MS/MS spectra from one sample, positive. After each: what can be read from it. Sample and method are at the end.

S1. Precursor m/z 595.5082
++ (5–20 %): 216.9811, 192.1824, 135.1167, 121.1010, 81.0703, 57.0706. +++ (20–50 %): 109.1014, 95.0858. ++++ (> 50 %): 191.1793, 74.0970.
Best ion formula, uncertain: C40H67O3+. This ion alone may not settle the call. RT 10.9 min.
Peaks:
57.0706: C4H9+
81.0703: C6H9+
95.0858: C7H11+
109.1014: C8H13+
191.1793: C14H23+

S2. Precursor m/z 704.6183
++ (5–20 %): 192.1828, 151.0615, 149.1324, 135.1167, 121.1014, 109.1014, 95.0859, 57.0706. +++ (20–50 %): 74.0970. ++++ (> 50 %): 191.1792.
Tentative formulas, best first: C44H82NO5+, score 0.84. Assuming C44H82NO5+: main product ions: 191.1792 C14H23+, 149.1324 C11H17+, 109.1014 C8H13+, 95.0859 C7H11+, 57.0706 C4H9+. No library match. RT 10.9 min.

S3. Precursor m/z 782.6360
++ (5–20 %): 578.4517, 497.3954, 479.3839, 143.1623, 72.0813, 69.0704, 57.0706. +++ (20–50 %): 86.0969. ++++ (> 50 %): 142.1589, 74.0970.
Small ions: 142.1589 C9H20N+, 86.0969 C5H12N+, 74.0970 C4H12N+, 72.0813 C4H10N+, 69.0704 C5H9+. Often a marker: 86.0969 (leucine or isoleucine immonium); isomers are possible. Formula: undetermined. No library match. RT 10.9 min.

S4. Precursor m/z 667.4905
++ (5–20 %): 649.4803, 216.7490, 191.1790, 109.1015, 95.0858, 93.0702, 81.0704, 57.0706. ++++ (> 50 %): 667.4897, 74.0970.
Small ions: 109.1015 C8H13+, 95.0858 C7H11+, 93.0702 C7H9+, 81.0704 C6H9+, 74.0970 C4H12N+. Formula: undetermined. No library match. RT 10.9 min.

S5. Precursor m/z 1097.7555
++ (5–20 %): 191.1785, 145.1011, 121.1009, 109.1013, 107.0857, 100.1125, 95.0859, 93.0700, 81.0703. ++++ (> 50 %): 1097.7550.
Best ion formula, uncertain: C57H102N8NaO11+. This ion alone may not settle the call. RT 10.9 min.
Peaks:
81.0703: C6H9+
93.0700: C7H9+
95.0859: C7H11+
100.1125: C6H14N+
107.0857: C8H11+
109.1013: C8H13+
1097.7550: precursor

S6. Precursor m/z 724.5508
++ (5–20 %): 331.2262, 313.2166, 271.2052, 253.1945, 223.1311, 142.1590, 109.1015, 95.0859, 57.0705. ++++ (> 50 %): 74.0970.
Tentative formulas, best first: C45H74NO6+, score 0.65. Assuming C45H74NO6+: fragment formulas: 331.2262 C21H31O3+, 313.2166 C21H29O2+, 271.2052 C19H27O+, 253.1945 C19H25+, 109.1015 C8H13+, 95.0859 C7H11+, 57.0705 C4H9+. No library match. RT 10.9 min.

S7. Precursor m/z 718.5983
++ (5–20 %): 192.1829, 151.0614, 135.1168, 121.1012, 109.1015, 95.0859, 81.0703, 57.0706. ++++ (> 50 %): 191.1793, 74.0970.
Best ion formula, uncertain: C44H80NO6+. RT 10.9 min.
Peaks:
57.0706: C4H9+
81.0703: C6H9+
95.0859: C7H11+
109.1015: C8H13+
191.1793: C14H23+

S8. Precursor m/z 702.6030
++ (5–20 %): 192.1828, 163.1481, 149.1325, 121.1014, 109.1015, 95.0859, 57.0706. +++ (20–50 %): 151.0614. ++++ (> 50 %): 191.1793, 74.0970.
Best ion formula, uncertain: C44H80NO5+. RT 10.9 min.
Peaks:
57.0706: C4H9+
95.0859: C7H11+
109.1015: C8H13+
149.1325: C11H17+
163.1481: C12H19+
191.1793: C14H23+

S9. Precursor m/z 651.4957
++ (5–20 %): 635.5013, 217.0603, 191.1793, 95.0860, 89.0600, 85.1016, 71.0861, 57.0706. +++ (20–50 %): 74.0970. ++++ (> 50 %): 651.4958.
The ion is C40H68NaO5+. RT 10.9 min.
Peaks:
57.0706: C4H9+
71.0861: C5H11+
85.1016: C6H13+
95.0860: C7H11+
191.1793: C14H23+
651.4958: precursor

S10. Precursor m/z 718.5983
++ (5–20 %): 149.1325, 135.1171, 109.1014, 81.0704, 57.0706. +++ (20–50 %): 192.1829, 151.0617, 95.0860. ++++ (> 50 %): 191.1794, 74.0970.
Best ion formula, uncertain: C44H80NO6+. RT 11.0 min.
Peaks:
57.0706: C4H9+
81.0704: C6H9+
95.0860: C7H11+
109.1014: C8H13+
149.1325: C11H17+
191.1794: C14H23+

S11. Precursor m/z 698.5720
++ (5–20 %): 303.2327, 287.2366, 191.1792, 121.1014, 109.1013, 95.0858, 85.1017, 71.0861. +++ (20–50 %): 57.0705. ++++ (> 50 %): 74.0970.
Tentative formulas, best first: C44H76NO5+, score 0.67. Assuming C44H76NO5+: peaks explained: 303.2327 C20H31O2+, 287.2366 C20H31O+, 191.1792 C14H23+, 109.1013 C8H13+, 95.0858 C7H11+, 85.1017 C6H13+, 71.0861 C5H11+, 57.0705 C4H9+. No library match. RT 11.0 min.

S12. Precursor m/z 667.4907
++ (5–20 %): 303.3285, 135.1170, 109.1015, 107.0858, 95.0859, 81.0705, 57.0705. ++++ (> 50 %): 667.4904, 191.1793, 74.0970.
Small ions: 109.1015 C8H13+, 107.0858 C8H11+, 95.0859 C7H11+, 74.0970 C4H12N+. Formula: undetermined. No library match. RT 11.0 min.

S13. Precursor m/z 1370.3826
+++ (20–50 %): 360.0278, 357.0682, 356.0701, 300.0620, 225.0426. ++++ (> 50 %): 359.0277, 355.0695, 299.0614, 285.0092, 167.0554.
Likely siloxane background ion. RT 11.0 min.

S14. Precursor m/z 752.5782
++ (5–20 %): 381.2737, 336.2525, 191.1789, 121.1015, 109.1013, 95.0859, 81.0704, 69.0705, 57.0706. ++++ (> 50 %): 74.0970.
Small ions: 109.1013 C8H13+, 95.0859 C7H11+, 81.0704 C6H9+. Formula: undetermined. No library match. RT 11.0 min.

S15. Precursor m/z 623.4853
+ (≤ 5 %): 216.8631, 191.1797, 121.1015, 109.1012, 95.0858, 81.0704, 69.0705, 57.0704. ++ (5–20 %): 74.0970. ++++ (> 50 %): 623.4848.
The ion is C40H64NO4+. Class: Prenol lipids. The selected precursor is its M+1 isotope peak. RT 11.0 min.

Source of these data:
Source given for the study: environmental samples
Mass spectrometer: Q Exactive HF
Preparation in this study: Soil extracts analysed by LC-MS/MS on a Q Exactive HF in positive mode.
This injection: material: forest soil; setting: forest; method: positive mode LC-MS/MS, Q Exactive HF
Data set: Tuebingen Forest Soil Meta-Metabolome
